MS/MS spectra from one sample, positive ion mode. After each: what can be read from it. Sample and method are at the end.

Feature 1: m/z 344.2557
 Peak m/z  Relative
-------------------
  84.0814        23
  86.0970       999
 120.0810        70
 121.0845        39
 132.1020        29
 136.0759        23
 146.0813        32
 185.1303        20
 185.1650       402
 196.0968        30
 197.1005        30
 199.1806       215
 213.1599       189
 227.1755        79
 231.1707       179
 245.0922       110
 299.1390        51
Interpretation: Tentatively Val-Leu-Ile, CCC(C)C(NC(=O)C(CC(C)C)NC(=O)C(N)C(C)C)C(=O)O or a related isomer (C17H33N3O4, [M+H]+). Class: Polypeptides. Eluted at 3.3 min.
Assigned peaks: 86.0970 C5H12N+; 120.0810 C8H10N+; 185.1650 C10H21N2O+; 199.1806 C11H23N2O+; 213.1599 C11H21N2O2+; 227.1755 C12H23N2O2+; 231.1707 C11H23N2O3+

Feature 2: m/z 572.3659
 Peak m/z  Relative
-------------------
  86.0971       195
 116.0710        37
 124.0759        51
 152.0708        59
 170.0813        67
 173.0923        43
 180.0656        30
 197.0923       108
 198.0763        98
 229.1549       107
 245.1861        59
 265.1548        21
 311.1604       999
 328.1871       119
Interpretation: By mass alone: 170.0813 C8H12NO3+, 152.0708 C8H10NO2+, 124.0759 C7H10NO+, 86.0971 C5H12N+. Commonly read as 86.0971 (leucine or isoleucine immonium), though other structures fit. Eluted at 3.3 min.

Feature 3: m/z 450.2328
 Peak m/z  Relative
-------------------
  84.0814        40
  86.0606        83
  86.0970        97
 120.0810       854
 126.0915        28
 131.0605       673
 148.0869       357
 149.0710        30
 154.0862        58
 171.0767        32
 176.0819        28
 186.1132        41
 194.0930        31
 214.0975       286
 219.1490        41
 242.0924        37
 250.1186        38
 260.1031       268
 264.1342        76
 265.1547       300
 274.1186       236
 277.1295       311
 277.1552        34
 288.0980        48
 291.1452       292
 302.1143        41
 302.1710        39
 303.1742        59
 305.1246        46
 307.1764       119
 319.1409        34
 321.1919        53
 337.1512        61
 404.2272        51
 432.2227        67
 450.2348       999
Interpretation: By mass alone: 154.0862 C8H12NO2+, 148.0869 C8H10N3+, 131.0605 C8H7N2+, 120.0810 C8H10N+, 86.0970 C5H12N+, 86.0606 C4H8NO+. Commonly read as 120.0810 (phenylalanine immonium), though other structures fit. Eluted at 3.2 min.

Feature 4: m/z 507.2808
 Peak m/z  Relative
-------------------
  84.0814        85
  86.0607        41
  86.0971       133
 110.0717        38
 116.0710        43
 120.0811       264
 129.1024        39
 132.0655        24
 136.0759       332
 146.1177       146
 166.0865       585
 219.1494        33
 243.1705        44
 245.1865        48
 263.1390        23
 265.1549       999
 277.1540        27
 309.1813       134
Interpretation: Ion formula probably C25H39N4O7+. A better scan would help confirm this. Eluted at 3.1 min.
Assigned peaks: 84.0814 C5H10N+; 86.0607 C4H8NO+; 86.0971 C5H12N+; 116.0710 C5H10NO2+; 120.0811 C8H10N+; 136.0759 C8H10NO+; 146.1177 C7H16NO2+; 166.0865 C9H12NO2+; 243.1705 C12H23N2O3+; 245.1865 C12H25N2O3+; 265.1549 C14H21N2O3+; 309.1813 C16H25N2O4+

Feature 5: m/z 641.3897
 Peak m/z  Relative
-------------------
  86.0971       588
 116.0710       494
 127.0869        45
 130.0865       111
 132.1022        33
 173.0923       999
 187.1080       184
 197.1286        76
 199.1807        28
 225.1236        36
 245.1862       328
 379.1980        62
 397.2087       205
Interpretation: By mass alone: 173.0923 C7H13N2O3+, 130.0865 C6H12NO2+, 116.0710 C5H10NO2+, 86.0971 C5H12N+. Commonly read as 86.0971 (leucine or isoleucine immonium), though other structures fit. Eluted at 3.2 min.

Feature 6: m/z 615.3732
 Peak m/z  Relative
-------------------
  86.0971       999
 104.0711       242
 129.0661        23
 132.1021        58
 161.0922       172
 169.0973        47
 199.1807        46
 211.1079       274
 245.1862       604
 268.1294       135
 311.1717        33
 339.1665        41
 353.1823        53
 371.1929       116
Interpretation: By mass alone: 161.0922 C6H13N2O3+, 132.1021 C6H14NO2+, 104.0711 C4H10NO2+, 86.0971 C5H12N+. Commonly read as 86.0971 (leucine or isoleucine immonium), though other structures fit. Eluted at 3.2 min.

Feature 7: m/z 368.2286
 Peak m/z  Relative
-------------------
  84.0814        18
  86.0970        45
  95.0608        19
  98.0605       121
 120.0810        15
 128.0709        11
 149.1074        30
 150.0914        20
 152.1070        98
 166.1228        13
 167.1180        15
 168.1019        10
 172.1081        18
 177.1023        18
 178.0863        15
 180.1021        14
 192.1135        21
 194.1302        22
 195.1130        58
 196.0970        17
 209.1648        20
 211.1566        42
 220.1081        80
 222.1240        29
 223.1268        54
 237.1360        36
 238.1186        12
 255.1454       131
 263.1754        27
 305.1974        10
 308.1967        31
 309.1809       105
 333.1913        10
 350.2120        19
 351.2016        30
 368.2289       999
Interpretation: Precursor loses NH3 to 351.2016. By mass alone: 172.1081 C7H14N3O2+, 167.1180 C9H15N2O+, 166.1228 C10H16NO+, 152.1070 C9H14NO+, 150.0914 C9H12NO+, 149.1074 C9H13N2+, 128.0709 C6H10NO2+, 120.0810 C8H10N+, 98.0605 C5H8NO+, 95.0608 C5H7N2+, 86.0970 C5H12N+, 84.0814 C5H10N+. Commonly read as 86.0970 (leucine or isoleucine immonium), though other structures fit. Ranked ion formulas (unconfirmed): C17H30N5O4+ (97% of fragment height). Eluted at 3.1 min.

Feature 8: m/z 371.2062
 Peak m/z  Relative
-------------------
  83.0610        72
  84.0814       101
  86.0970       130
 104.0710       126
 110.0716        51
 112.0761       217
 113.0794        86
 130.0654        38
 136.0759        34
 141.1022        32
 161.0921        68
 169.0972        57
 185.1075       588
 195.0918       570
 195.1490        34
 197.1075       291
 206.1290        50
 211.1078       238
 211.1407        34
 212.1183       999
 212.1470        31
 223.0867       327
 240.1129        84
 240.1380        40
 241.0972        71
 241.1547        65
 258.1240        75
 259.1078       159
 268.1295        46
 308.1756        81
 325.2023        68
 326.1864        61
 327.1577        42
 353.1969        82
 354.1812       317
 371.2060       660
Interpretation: By mass alone: 169.0972 C8H13N2O2+, 161.0921 C6H13N2O3+, 112.0761 C6H10NO+, 110.0716 C5H8N3+, 104.0710 C4H10NO2+, 86.0970 C5H12N+, 84.0814 C5H10N+, 83.0610 C4H7N2+. Ranked ion formulas (unconfirmed): C18H28N4NaO3+ (78% of fragment height). Eluted at 3.2 min.

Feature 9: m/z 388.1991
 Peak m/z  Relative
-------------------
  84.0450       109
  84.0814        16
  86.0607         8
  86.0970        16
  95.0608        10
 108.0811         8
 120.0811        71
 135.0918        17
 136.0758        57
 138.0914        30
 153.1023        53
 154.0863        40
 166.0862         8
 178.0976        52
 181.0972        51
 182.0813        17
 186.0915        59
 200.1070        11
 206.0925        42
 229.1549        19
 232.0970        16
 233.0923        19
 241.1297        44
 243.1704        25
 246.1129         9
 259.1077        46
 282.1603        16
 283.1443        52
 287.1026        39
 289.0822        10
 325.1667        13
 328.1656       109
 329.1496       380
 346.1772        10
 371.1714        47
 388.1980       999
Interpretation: Ion C19H26N5O4+, likely [M+H]+ of C19H25N5O4; structure open. Eluted at 3.1 min.
Assigned peaks: 84.0450 C4H6NO+; 84.0814 C5H10N+; 86.0970 C5H12N+; 120.0811 C8H10N+; 135.0918 C8H11N2+; 136.0758 C8H10NO+; 138.0914 C8H12NO+; 153.1023 C8H13N2O+; 154.0863 C8H12NO2+; 178.0976 C9H12N3O+; 181.0972 C9H13N2O2+; 182.0813 C9H12NO3+; 186.0915 C12H12NO+; 206.0925 C10H12N3O2+; 229.1549 C11H21N2O3+; 232.0970 C13H14NO3+; 233.0923 C12H13N2O3+; 241.1297 C10H17N4O3+; 259.1077 C14H15N2O3+; 282.1603 C17H20N3O+; 283.1443 C17H19N2O2+; 287.1026 C15H15N2O4+; 328.1656 C18H22N3O3+ loss of CH4N2O; 329.1496 C18H21N2O4+ loss of CH5N3; 371.1714 C19H23N4O4+ loss of NH3; 388.1980 C19H26N5O4+ (precursor)

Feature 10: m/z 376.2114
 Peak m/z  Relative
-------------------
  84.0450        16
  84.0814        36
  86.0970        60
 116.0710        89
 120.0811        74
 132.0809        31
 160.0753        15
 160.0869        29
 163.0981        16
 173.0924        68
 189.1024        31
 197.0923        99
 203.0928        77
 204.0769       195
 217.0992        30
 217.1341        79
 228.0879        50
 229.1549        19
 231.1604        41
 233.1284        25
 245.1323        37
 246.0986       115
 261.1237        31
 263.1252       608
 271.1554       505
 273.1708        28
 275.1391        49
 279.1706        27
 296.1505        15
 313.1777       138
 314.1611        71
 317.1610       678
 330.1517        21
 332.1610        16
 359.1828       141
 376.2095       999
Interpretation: By mass alone: 173.0924 C7H13N2O3+, 120.0811 C8H10N+, 116.0710 C5H10NO2+, 86.0970 C5H12N+, 84.0814 C5H10N+. Eluted at 3.3 min.

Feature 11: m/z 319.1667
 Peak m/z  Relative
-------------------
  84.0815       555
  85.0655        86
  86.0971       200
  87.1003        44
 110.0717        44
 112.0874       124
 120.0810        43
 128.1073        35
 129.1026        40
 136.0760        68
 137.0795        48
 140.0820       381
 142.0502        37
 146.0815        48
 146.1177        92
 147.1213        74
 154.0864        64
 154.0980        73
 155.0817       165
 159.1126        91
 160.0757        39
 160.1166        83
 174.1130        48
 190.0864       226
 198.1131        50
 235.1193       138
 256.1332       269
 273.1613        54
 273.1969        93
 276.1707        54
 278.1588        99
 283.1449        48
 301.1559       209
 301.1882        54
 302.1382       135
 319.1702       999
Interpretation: Precursor loses H2O to 301.1559. By mass alone: 174.1130 C8H16NO3+, 155.0817 C7H11N2O2+, 154.0864 C8H12NO2+, 146.1177 C7H16NO2+, 146.0815 C6H12NO3+, 142.0502 C6H8NO3+, 136.0760 C8H10NO+, 129.1026 C6H13N2O+, 128.1073 C7H14NO+, 120.0810 C8H10N+, 86.0971 C5H12N+, 85.0655 C5H9O+, 84.0815 C5H10N+. Commonly read as 86.0971 (leucine or isoleucine immonium), 84.0815 (lysine or pipecolate immonium), though other structures fit. Eluted at 3.1 min.

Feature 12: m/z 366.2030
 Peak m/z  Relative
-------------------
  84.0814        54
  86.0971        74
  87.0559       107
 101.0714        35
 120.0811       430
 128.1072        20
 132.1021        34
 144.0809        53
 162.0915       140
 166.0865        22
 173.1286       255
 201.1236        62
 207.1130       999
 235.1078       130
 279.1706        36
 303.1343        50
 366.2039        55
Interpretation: Ion C18H28N3O5+, likely [M+H]+ of C18H27N3O5; structure open. Eluted at 3.2 min.
Assigned peaks: 84.0814 C5H10N+; 86.0971 C5H12N+; 87.0559 C3H7N2O+; 120.0811 C8H10N+; 144.0809 C10H10N+; 162.0915 C10H12NO+; 173.1286 C8H17N2O2+; 201.1236 C9H17N2O3+; 207.1130 C11H15N2O2+; 235.1078 C12H15N2O3+; 303.1343 C16H19N2O4+ loss of C2H9NO; 366.2039 C18H28N3O5+ (precursor)
Structure candidates for C18H27N3O5 [M+H]+, most likely first: Ser-Phe-Leu, CC(C)CC(NC(=O)C(Cc1ccccc1)NC(=O)C(N)CO)C(=O)O 0.20; Ser-Phe-Ile, CCC(C)C(NC(=O)C(Cc1ccccc1)NC(=O)C(N)CO)C(=O)O 0.14; something else 0.66

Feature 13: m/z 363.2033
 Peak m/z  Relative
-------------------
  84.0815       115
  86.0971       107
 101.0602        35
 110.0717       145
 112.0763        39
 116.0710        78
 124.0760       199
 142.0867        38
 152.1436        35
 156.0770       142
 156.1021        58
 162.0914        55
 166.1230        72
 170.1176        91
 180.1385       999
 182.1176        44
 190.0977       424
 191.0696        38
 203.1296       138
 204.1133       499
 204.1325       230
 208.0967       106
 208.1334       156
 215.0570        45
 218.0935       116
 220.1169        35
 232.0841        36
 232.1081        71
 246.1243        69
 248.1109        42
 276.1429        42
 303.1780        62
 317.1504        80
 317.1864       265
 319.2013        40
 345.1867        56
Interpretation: By mass alone: 170.1176 C9H16NO2+, 166.1230 C10H16NO+, 156.1021 C8H14NO2+, 156.0770 C6H10N3O2+, 124.0760 C7H10NO+, 116.0710 C5H10NO2+, 86.0971 C5H12N+, 84.0815 C5H10N+. Ranked ion formulas (unconfirmed): C18H27N4O4+ (94% of fragment height). Eluted at 3.1 min.

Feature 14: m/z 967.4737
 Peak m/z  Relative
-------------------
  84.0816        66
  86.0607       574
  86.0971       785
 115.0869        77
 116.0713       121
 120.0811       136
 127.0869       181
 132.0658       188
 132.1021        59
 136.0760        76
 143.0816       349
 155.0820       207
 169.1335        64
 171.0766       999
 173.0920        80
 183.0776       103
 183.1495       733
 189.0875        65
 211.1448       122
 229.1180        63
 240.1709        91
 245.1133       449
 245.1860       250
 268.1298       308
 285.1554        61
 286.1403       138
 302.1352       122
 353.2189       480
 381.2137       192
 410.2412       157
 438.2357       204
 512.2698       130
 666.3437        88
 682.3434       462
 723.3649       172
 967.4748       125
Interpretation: By mass alone: 173.0920 C7H13N2O3+, 171.0766 C7H11N2O3+, 155.0820 C7H11N2O2+, 143.0816 C6H11N2O2+, 136.0760 C8H10NO+, 132.1021 C6H14NO2+, 132.0658 C5H10NO3+, 127.0869 C6H11N2O+, 120.0811 C8H10N+, 116.0713 C5H10NO2+, 115.0869 C5H11N2O+, 86.0971 C5H12N+, 86.0607 C4H8NO+, 84.0816 C5H10N+. Commonly read as 86.0971 (leucine or isoleucine immonium), though other structures fit. Eluted at 3.2 min.

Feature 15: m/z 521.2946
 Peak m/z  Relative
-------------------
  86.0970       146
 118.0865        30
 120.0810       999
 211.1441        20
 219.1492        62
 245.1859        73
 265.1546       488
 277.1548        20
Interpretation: By mass alone: 120.0810 C8H10N+, 86.0970 C5H12N+. Commonly read as 120.0810 (phenylalanine immonium), though other structures fit. Eluted at 3.2 min.

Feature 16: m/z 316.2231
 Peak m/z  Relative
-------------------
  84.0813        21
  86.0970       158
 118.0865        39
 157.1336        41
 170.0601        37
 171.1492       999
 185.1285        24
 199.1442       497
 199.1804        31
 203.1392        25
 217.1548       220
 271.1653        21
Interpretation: Tentatively CC(C)C(N)C(=O)NC(C(=O)NC(C(=O)O)C(C)C)C(C)C or a related isomer (C15H29N3O4, [M+H]+). Eluted at 3.3 min.
Assigned peaks: 86.0970 C5H12N+; 157.1336 C8H17N2O+; 171.1492 C9H19N2O+; 199.1442 C10H19N2O2+; 217.1548 C10H21N2O3+ loss of C5H9NO
Structure candidates for C15H29N3O4 [M+H]+, most likely first: CC(C)C(N)C(=O)NC(C(=O)NC(C(=O)O)C(C)C)C(C)C 0.44; something else 0.56

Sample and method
Species: Alteromonas
Instrument: Q Exactive
Medium: iron-supplemented medium
Extract: PPL SPE, acidified to pH 2
Genotype: wild type
Study: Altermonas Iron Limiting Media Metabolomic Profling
